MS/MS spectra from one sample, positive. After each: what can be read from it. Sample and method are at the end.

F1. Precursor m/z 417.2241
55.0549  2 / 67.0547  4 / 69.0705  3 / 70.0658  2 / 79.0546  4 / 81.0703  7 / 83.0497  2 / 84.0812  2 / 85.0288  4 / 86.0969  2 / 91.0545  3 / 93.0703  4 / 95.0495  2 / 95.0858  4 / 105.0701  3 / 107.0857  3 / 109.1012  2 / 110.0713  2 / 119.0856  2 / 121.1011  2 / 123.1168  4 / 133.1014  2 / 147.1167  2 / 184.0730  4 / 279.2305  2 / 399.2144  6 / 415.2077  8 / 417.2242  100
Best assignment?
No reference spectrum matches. Ranked ion formulas (unconfirmed): C20H29N6O4+ (100% of fragment height); C19H33N2O8+ (96% of fragment height). If right, neutral C20H28N6O4, [M+H]+. If C20H29N6O4+: peaks explained: 399.2144 C20H27N6O3+, 147.1167 C11H15+, 133.1014 C10H13+, 123.1168 C9H15+, 121.1011 C9H13+, 119.0856 C9H11+, 110.0713 C5H8N3+, 109.1012 C8H13+, 107.0857 C8H11+, 105.0701 C8H9+, 95.0858 C7H11+, 95.0495 C6H7O+, 93.0703 C7H9+, 91.0545 C7H7+, 86.0969 C5H12N+, 85.0288 C4H5O2+, 84.0812 C5H10N+, 83.0497 C5H7O+, 81.0703 C6H9+, 79.0546 C6H7+, 70.0658 C4H8N+, 69.0705 C5H9+, 67.0547 C5H7+, 55.0549 C4H7+. Losses from the precursor: H2O to 399.2144. RT = 158 s

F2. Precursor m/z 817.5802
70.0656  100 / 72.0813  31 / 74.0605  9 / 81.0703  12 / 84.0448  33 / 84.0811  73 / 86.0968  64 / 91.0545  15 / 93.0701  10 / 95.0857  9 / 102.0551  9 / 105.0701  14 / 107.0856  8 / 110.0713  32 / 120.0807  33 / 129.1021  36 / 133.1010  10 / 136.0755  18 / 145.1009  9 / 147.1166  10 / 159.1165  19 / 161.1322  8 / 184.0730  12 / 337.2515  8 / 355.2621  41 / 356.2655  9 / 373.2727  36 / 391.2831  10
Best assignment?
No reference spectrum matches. No confident formula. By mass alone: 161.1322 C12H17+, 159.1165 C12H15+, 147.1166 C11H15+, 145.1009 C11H13+, 133.1010 C10H13+, 120.0807 C8H10N+, 110.0713 C5H8N3+, 107.0856 C8H11+, 105.0701 C8H9+, 102.0551 C4H8NO2+, 95.0857 C7H11+, 93.0701 C7H9+, 91.0545 C7H7+, 86.0968 C5H12N+, 84.0811 C5H10N+, 84.0448 C4H6NO+, 81.0703 C6H9+, 74.0605 C3H8NO+, 72.0813 C4H10N+, 70.0656 C4H8N+. Commonly read as 120.0807 (phenylalanine immonium), 110.0713 (histidine immonium), 91.0545 (benzyl or tropylium), though other structures fit. RT = 159 s

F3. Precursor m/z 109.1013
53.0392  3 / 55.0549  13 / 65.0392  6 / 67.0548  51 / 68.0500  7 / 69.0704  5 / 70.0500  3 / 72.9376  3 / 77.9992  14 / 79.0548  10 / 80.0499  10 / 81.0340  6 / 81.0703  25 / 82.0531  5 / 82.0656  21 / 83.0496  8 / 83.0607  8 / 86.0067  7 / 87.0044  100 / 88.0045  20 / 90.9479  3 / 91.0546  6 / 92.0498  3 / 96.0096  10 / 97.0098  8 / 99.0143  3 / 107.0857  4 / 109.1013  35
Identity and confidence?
Ion formula probably C8H13+. A better scan would help confirm this. RT = 160 s

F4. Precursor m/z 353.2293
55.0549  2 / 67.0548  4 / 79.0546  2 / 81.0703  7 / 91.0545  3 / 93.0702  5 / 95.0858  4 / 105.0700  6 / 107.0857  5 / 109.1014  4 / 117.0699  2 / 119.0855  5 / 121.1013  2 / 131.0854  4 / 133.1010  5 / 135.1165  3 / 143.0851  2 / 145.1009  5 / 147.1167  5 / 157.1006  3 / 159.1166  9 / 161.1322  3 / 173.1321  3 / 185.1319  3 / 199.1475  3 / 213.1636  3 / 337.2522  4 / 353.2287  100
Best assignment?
Ion formula probably C18H34NaO5+. RT = 160 s.
Peaks: 55.0549 = C4H7+; 67.0548 = C5H7+; 79.0546 = C6H7+; 81.0703 = C6H9+; 91.0545 = C7H7+; 93.0702 = C7H9+; 95.0858 = C7H11+; 105.0700 = C8H9+; 107.0857 = C8H11+; 109.1014 = C8H13+; 117.0699 = C9H9+; 119.0855 = C9H11+; 121.1013 = C9H13+; 131.0854 = C10H11+; 133.1010 = C10H13+; 135.1165 = C10H15+; 143.0851 = C11H11+; 145.1009 = C11H13+; 147.1167 = C11H15+; 157.1006 = C12H13+; 159.1166 = C12H15+; 161.1322 = C12H17+; 173.1321 = C13H17+; 185.1319 = C14H17+; 199.1475 = C15H19+; 213.1636 = C16H21+; 353.2287 = precursor

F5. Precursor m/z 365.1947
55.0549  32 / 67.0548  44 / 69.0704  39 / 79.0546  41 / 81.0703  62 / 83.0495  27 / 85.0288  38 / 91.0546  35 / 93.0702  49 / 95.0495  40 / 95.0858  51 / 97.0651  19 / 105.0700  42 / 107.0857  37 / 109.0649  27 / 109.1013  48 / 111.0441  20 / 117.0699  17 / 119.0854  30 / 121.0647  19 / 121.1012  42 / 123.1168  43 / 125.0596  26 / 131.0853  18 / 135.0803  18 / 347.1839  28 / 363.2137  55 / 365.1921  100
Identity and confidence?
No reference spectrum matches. No confident formula. By mass alone: 131.0853 C10H11+, 123.1168 C9H15+, 121.1012 C9H13+, 119.0854 C9H11+, 117.0699 C9H9+, 109.1013 C8H13+, 109.0649 C7H9O+, 107.0857 C8H11+, 105.0700 C8H9+, 97.0651 C6H9O+, 95.0858 C7H11+, 95.0495 C6H7O+, 93.0702 C7H9+, 91.0546 C7H7+, 85.0288 C4H5O2+, 83.0495 C5H7O+, 81.0703 C6H9+, 79.0546 C6H7+, 69.0704 C5H9+, 67.0548 C5H7+, 55.0549 C4H7+. Commonly read as 91.0546 (benzyl or tropylium), though other structures fit. RT = 161 s

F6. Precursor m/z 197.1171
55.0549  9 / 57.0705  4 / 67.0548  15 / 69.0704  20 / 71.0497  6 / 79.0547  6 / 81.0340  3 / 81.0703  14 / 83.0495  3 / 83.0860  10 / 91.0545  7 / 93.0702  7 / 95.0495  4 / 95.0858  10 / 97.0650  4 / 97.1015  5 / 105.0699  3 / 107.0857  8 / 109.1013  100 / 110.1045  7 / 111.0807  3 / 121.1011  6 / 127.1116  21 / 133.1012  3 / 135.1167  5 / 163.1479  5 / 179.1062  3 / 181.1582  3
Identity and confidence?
Ion formula C11H17O3+; adduct and structure open. A better scan would help confirm this. RT = 157 s.
Peaks: 55.0549 = C4H7+; 57.0705 = C4H9+; 67.0548 = C5H7+; 69.0704 = C5H9+; 71.0497 = C4H7O+; 79.0547 = C6H7+; 81.0703 = C6H9+; 83.0860 = C6H11+; 91.0545 = C7H7+; 93.0702 = C7H9+; 95.0495 = C6H7O+; 95.0858 = C7H11+; 97.0650 = C6H9O+; 97.1015 = C7H13+; 107.0857 = C8H11+ loss of C3H6O3; 109.1013 = C8H13+ loss of C3H4O3; 121.1011 = C9H13+ loss of C2H4O3; 127.1116 = C8H15O+ loss of C3H2O2; 135.1167 = C10H15+ loss of CH2O3

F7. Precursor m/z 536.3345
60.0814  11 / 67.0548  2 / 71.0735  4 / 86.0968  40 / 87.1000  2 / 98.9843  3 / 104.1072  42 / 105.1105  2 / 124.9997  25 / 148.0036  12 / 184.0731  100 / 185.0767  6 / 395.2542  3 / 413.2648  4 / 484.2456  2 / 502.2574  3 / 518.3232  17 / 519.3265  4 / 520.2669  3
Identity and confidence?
Ion C26H51NO8P+, likely [M+H]+ of C26H50NO8P; structure open. Class: Glycerophospholipids. RT = 161 s.
Peaks: 60.0814 = C3H10N+; 86.0968 = C5H12N+; 104.1072 = C5H14NO+; 124.9997 = C2H6O4P+; 184.0731 = C5H15NO4P+; 518.3232 = C26H49NO7P+ loss of H2O

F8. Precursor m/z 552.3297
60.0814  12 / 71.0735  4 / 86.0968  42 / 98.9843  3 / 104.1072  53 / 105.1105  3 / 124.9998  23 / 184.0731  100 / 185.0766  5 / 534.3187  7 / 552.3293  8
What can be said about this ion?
Tentatively the lipid LPC 18:2;O2 (C26H50NO9P, [M+H]+). RT = 156 s.
Peaks: 60.0814 = C3H10N+; 86.0968 = C5H12N+; 104.1072 = C5H14NO+; 124.9998 = C2H6O4P+; 184.0731 = C5H15NO4P+; 534.3187 = C26H49NO8P+ loss of H2O; 552.3293 = precursor

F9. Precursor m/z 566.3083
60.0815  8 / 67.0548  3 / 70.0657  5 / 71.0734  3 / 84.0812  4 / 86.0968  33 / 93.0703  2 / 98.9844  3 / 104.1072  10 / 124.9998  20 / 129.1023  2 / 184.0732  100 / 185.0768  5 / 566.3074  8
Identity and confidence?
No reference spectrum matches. Ranked ion formulas (unconfirmed): C31H45NNaO7+ (92% of fragment height). By mass alone: 104.1072 C5H14NO+, 86.0968 C5H12N+, 70.0657 C4H8N+, 60.0815 C3H10N+. RT = 154 s

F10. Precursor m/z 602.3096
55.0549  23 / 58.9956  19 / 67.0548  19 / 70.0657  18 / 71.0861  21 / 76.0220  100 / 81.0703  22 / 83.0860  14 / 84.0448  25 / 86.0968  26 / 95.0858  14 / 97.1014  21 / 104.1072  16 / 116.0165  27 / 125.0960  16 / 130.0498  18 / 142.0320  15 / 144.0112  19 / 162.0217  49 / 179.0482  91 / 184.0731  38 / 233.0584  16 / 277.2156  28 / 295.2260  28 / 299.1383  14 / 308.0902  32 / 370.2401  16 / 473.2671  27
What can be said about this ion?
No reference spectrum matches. No confident formula. Losses from the precursor: C5H7NO3 to 473.2671. By mass alone: 130.0498 C5H8NO3+, 104.1072 C5H14NO+, 97.1014 C7H13+, 95.0858 C7H11+, 86.0968 C5H12N+, 84.0448 C4H6NO+, 83.0860 C6H11+, 81.0703 C6H9+, 71.0861 C5H11+, 70.0657 C4H8N+, 67.0548 C5H7+, 55.0549 C4H7+. Commonly read as 104.1072 (choline), 84.0448 (glutamate or glutamine fragment), 70.0657 (proline immonium), though other structures fit. RT = 155 s

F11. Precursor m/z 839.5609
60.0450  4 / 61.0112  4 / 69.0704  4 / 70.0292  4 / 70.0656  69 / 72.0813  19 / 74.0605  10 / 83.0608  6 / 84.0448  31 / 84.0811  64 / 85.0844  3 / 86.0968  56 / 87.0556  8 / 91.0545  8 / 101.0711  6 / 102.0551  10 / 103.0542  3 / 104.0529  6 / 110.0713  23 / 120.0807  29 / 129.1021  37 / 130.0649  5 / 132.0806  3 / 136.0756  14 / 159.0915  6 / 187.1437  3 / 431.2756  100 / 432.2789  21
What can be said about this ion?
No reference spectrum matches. No confident formula. By mass alone: 159.0915 C10H11N2+, 130.0649 C9H8N+, 120.0807 C8H10N+, 110.0713 C5H8N3+, 102.0551 C4H8NO2+, 101.0711 C4H9N2O+, 91.0545 C7H7+, 87.0556 C3H7N2O+, 86.0968 C5H12N+, 84.0811 C5H10N+, 84.0448 C4H6NO+, 83.0608 C4H7N2+, 74.0605 C3H8NO+, 72.0813 C4H10N+, 70.0656 C4H8N+. Commonly read as 120.0807 (phenylalanine immonium), 110.0713 (histidine immonium), 84.0811 (lysine or pipecolate immonium), though other structures fit. RT = 163 s

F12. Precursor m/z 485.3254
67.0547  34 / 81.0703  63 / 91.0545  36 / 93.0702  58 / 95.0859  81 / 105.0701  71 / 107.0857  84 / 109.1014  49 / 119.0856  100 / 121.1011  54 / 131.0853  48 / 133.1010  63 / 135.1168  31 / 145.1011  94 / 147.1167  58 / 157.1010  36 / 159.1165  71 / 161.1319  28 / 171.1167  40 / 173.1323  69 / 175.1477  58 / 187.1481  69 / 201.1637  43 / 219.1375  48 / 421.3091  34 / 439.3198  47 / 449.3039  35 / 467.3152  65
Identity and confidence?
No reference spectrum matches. No confident formula. Losses from the precursor: H2O to 467.3152, CH2O2 to 439.3198. By mass alone: 173.1323 C13H17+, 171.1167 C13H15+, 159.1165 C12H15+, 157.1010 C12H13+, 147.1167 C11H15+, 145.1011 C11H13+, 135.1168 C10H15+, 133.1010 C10H13+, 131.0853 C10H11+, 121.1011 C9H13+, 119.0856 C9H11+, 109.1014 C8H13+, 107.0857 C8H11+, 105.0701 C8H9+, 95.0859 C7H11+, 93.0702 C7H9+, 91.0545 C7H7+, 81.0703 C6H9+, 67.0547 C5H7+. Commonly read as 91.0545 (benzyl or tropylium), though other structures fit. RT = 163 s

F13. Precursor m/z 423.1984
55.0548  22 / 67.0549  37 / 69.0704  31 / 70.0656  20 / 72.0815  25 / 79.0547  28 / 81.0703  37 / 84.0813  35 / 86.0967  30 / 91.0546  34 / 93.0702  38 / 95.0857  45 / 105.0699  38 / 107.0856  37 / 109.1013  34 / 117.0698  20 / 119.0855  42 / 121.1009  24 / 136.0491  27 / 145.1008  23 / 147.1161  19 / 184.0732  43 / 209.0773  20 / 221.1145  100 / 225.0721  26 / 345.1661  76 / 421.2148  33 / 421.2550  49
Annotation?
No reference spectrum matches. No confident formula. By mass alone: 145.1008 C11H13+, 121.1009 C9H13+, 119.0855 C9H11+, 117.0698 C9H9+, 109.1013 C8H13+, 107.0856 C8H11+, 105.0699 C8H9+, 95.0857 C7H11+, 93.0702 C7H9+, 91.0546 C7H7+, 86.0967 C5H12N+, 84.0813 C5H10N+, 81.0703 C6H9+, 79.0547 C6H7+, 72.0815 C4H10N+, 70.0656 C4H8N+, 69.0704 C5H9+, 67.0549 C5H7+, 55.0548 C4H7+. Commonly read as 91.0546 (benzyl or tropylium), 84.0813 (lysine or pipecolate immonium), 70.0656 (proline immonium), though other structures fit. RT = 159 s

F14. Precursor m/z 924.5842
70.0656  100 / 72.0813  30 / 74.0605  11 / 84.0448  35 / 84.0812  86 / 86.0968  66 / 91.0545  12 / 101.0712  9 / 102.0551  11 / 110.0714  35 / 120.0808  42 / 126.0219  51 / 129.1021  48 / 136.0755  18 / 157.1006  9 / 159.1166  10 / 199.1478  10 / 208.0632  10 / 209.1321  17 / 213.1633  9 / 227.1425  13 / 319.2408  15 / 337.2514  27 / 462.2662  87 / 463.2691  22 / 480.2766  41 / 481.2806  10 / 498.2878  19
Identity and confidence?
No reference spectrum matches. No confident formula. By mass alone: 159.1166 C12H15+, 157.1006 C12H13+, 120.0808 C8H10N+, 110.0714 C5H8N3+, 102.0551 C4H8NO2+, 101.0712 C4H9N2O+, 91.0545 C7H7+, 86.0968 C5H12N+, 84.0812 C5H10N+, 84.0448 C4H6NO+, 74.0605 C3H8NO+, 72.0813 C4H10N+, 70.0656 C4H8N+. Commonly read as 120.0808 (phenylalanine immonium), 110.0714 (histidine immonium), 86.0968 (leucine or isoleucine immonium), though other structures fit. RT = 163 s

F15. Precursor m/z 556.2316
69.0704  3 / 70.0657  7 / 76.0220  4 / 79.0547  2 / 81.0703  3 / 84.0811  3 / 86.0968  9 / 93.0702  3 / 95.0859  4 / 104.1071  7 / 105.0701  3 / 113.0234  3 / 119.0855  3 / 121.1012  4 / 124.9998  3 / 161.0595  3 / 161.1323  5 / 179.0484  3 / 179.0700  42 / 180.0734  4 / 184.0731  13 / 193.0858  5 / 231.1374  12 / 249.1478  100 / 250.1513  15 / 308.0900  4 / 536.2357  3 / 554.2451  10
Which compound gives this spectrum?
Ion C25H38N3O9S+, likely [M+H]+ of C25H37N3O9S; structure open. RT = 153 s.
Structure candidates for C25H37N3O9S [M+H]+, most likely first: 0.36 CCCC(SCC(NC(=O)CCC(N)C(=O)O)C(=O)NCC(=O)O)C1=C2CCC=C(CCCO)C2C(=O)O1; 0.64 none of these
Peaks: 70.0657 = C4H8N+; 86.0968 = C5H12N+; 104.1071 = C5H14NO+; 121.1012 = C9H13+; 161.1323 = C12H17+; 179.0700 = C10H11O3+; 184.0731 = C9H12O4+•; 193.0858 = C11H13O3+

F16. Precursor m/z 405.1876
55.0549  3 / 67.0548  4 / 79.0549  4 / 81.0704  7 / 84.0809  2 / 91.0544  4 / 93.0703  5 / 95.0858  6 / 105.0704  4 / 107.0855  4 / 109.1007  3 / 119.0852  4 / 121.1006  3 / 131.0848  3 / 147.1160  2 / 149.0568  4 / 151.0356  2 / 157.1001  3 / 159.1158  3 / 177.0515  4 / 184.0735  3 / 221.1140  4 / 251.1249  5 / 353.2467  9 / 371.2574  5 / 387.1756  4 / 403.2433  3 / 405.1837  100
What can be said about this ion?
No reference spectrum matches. No confident formula. By mass alone: 121.1006 C9H13+, 119.0852 C9H11+, 109.1007 C8H13+, 107.0855 C8H11+, 105.0704 C8H9+, 95.0858 C7H11+, 93.0703 C7H9+, 91.0544 C7H7+, 84.0809 C5H10N+, 81.0704 C6H9+, 79.0549 C6H7+, 67.0548 C5H7+, 55.0549 C4H7+. Commonly read as 91.0544 (benzyl or tropylium), 84.0809 (lysine or pipecolate immonium), though other structures fit. RT = 159 s

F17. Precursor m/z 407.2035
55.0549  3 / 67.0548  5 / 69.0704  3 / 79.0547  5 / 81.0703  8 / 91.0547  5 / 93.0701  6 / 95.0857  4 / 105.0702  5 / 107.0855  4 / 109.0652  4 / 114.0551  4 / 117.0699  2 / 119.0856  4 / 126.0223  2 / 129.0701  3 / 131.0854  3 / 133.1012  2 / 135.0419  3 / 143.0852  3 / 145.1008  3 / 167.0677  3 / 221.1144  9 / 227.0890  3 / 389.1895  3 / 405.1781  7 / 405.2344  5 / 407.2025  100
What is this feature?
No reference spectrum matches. No confident formula. By mass alone: 145.1008 C11H13+, 143.0852 C11H11+, 133.1012 C10H13+, 131.0854 C10H11+, 129.0701 C10H9+, 119.0856 C9H11+, 117.0699 C9H9+, 114.0551 C5H8NO2+, 109.0652 C7H9O+, 107.0855 C8H11+, 105.0702 C8H9+, 95.0857 C7H11+, 93.0701 C7H9+, 91.0547 C7H7+, 81.0703 C6H9+, 79.0547 C6H7+, 69.0704 C5H9+, 67.0548 C5H7+, 55.0549 C4H7+. Commonly read as 91.0547 (benzyl or tropylium), though other structures fit. RT = 153 s

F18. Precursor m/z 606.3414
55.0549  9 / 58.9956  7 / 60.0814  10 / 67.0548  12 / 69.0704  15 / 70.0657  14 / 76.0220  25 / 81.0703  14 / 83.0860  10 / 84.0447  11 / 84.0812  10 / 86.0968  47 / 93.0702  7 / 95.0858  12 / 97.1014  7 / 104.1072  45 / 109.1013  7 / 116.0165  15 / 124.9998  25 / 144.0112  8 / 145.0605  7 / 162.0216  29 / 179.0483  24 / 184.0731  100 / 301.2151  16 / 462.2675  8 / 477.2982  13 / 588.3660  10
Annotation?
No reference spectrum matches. No confident formula. By mass alone: 145.0605 C5H9N2O3+, 109.1013 C8H13+, 104.1072 C5H14NO+, 97.1014 C7H13+, 95.0858 C7H11+, 93.0702 C7H9+, 86.0968 C5H12N+, 84.0812 C5H10N+, 84.0447 C4H6NO+, 83.0860 C6H11+, 81.0703 C6H9+, 70.0657 C4H8N+, 69.0704 C5H9+, 67.0548 C5H7+, 60.0814 C3H10N+, 55.0549 C4H7+. Commonly read as 104.1072 (choline), though other structures fit. RT = 160 s

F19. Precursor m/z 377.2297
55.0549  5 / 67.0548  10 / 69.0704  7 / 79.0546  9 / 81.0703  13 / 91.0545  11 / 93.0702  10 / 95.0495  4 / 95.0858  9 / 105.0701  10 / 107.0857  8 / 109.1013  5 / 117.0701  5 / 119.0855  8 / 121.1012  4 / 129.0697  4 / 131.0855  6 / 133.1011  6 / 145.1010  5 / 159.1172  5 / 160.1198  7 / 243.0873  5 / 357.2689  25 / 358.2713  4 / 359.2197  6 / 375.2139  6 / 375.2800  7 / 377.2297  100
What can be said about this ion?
Ion C20H34NaO5+, likely [M+Na]+ of C20H34O5; structure open. RT = 158 s.
Peaks: 55.0549 = C4H7+; 67.0548 = C5H7+; 69.0704 = C5H9+; 79.0546 = C6H7+; 81.0703 = C6H9+; 91.0545 = C7H7+; 93.0702 = C7H9+; 95.0495 = C6H7O+; 95.0858 = C7H11+; 105.0701 = C8H9+; 107.0857 = C8H11+; 109.1013 = C8H13+; 117.0701 = C9H9+; 119.0855 = C9H11+; 121.1012 = C9H13+; 129.0697 = C10H9+; 131.0855 = C10H11+; 133.1011 = C10H13+; 145.1010 = C11H13+; 159.1172 = C12H15+; 359.2197 = C20H32NaO4+ loss of H2O; 377.2297 = precursor

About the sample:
Sample origin: Mus musculus
Instrument: Q Exactive Plus
Study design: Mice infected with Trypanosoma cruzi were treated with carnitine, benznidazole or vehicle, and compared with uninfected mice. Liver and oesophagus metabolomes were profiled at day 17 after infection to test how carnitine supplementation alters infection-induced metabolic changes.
This injection: time: 17 days after infection; health: acute Chagas disease; method: C8 column, positive mode, Q Exactive Plus; material: liver; treatment: infected, benznidazole; strain: C3H/HeJ
Project: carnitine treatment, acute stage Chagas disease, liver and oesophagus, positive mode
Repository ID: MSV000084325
